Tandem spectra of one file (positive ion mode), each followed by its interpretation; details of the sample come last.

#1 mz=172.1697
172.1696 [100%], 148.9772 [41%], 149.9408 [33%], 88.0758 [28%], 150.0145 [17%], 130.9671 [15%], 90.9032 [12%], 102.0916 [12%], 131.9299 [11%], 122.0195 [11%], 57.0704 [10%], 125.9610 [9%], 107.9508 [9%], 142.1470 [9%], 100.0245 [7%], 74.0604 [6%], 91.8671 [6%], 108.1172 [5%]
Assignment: Ion C10H22NO+, likely [M+H]+ of C10H21NO; structure open. RT = 10.4 min

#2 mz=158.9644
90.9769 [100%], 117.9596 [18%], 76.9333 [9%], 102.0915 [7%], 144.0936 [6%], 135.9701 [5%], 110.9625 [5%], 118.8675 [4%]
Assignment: Likely inorganic or metal-containing ion. Estimated probability 0.80. RT = 10.6 min

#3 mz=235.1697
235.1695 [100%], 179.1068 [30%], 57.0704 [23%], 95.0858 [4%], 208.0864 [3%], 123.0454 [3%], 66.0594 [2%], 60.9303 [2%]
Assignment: [M+H]+ of C15H22O2; a weak lead is 3,5-Ditert-butyl-4-hydroxybenzaldehyde, CC(C)(C)c1cc(C=O)cc(C(C)(C)C)c1O or something close to it. Estimated probability 0.58. RT = 10.6 min.
Assigned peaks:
m/z 235.1695 C15H23O2+ (precursor)
m/z 179.1068 C11H15O2+ (loss of C4H8)
m/z 95.0858 C7H11+
m/z 57.0704 C4H9+
Possible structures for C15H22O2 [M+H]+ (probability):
3,5-Ditert-butyl-4-hydroxybenzaldehyde, CC(C)(C)c1cc(C=O)cc(C(C)(C)C)c1O: 0.44
3,5-Di-tert-butylsalicylaldehyde, CC(C)(C)c1cc(C=O)c(O)c(C(C)(C)C)c1: 0.06
something else: 0.50

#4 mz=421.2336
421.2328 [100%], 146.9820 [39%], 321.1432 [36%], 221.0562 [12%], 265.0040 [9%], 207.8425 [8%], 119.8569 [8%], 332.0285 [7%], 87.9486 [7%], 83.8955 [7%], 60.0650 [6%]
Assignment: [M+Na]+ of C18H39O7P; best candidate, uncertain: Tri(butoxyethyl)phosphate, CCCCOCCOP(=O)(OCCOCCCC)OCCOCCCC. Class: Organic phosphoric acids and derivatives. Estimated probability 0.66. RT = 10.6 min.
Assigned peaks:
m/z 421.2328 C18H39NaO7P+ (precursor)
m/z 321.1432 C12H27NaO6P+
m/z 146.9820 C2H5NaO4P+
Possible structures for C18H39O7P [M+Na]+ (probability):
Tri(butoxyethyl)phosphate, CCCCOCCOP(=O)(OCCOCCCC)OCCOCCCC: 0.72
something else: 0.28

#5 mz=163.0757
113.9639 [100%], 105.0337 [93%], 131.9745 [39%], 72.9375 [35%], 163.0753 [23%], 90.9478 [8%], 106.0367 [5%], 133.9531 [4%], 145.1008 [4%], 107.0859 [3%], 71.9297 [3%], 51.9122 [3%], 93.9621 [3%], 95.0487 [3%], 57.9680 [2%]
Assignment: The ion is C10H11O2+. Much of the strong signal is not assigned to this ion. RT = 10.6 min

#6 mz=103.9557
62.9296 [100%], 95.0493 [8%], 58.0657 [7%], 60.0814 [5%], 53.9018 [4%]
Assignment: No confident formula. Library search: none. RT = 10.6 min

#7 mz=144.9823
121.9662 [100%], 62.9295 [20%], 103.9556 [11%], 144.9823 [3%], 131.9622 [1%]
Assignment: Likely inorganic or metal-containing ion. Estimated probability 0.80. RT = 12.0 min

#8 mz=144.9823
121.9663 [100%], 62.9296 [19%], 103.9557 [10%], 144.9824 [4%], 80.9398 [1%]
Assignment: Likely inorganic or metal-containing ion. Estimated probability 0.80. RT = 13.5 min

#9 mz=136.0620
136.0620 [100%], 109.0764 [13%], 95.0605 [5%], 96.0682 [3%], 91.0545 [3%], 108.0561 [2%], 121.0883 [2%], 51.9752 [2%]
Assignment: The ion is C5H6N5+. RT = 13.8 min

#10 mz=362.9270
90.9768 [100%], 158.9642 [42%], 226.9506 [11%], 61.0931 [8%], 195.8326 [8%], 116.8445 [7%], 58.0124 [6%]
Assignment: Probably not a sample metabolite as such: salt cluster ion, C5H5O10Na6+. Estimated probability 0.94. RT = 13.8 min

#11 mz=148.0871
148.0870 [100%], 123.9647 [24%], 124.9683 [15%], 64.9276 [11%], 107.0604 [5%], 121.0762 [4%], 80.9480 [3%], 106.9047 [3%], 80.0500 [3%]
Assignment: Ion formula probably C8H10N3+. RT = 13.8 min

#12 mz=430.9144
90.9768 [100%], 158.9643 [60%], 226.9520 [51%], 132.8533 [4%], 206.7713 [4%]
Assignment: Probably not a sample metabolite as such: salt cluster ion, C6H6O12Na7+. Estimated probability 0.84. RT = 13.8 min

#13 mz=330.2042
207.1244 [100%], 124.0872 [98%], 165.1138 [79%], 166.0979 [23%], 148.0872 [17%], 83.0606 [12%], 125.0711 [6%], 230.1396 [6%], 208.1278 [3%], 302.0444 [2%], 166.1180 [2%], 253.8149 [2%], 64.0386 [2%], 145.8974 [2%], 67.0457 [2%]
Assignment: No confident formula. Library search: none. RT = 13.8 min

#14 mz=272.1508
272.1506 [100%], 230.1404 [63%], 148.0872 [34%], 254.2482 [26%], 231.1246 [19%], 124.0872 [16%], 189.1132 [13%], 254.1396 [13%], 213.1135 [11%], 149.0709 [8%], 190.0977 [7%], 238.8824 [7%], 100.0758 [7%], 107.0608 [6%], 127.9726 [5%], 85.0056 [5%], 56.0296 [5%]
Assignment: Precursor loses H2O to 254.1396, C2H2O to 230.1404. No confident formula. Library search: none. RT = 13.8 min

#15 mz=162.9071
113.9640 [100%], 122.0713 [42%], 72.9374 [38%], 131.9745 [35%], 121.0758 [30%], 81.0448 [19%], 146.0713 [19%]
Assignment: Likely inorganic or metal-containing ion. Estimated probability 0.80. RT = 13.9 min

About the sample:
Instrument: Q Exactive
Run details: method: C18 RP, positive, Q Exactive; run type: blank
Project: Pseudomonas psychrophila strain JB418 W and M
Tags: bacteria, cheese culture
